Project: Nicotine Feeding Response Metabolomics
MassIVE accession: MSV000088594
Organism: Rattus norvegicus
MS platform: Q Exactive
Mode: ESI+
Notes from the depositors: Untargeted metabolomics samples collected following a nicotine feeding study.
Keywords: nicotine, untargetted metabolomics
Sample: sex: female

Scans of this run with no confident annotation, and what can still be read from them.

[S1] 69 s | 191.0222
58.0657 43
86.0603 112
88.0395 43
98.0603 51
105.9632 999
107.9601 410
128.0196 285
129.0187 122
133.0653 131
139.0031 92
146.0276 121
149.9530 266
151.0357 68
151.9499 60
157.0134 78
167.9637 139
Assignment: Tentative composition C7H8KN2O2+. Another ion of the same compound would help confirm this. Some main peaks are unassigned, so the spectrum may be mixed.

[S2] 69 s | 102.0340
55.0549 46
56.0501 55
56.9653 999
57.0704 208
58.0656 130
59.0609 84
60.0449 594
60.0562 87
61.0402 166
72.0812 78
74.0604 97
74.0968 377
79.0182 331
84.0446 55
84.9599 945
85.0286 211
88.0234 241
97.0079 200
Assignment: Unassigned.

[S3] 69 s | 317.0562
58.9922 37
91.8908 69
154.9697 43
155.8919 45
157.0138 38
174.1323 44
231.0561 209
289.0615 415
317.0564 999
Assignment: Losses from the precursor: CO to 289.0615, C3H2O3 to 231.0561.
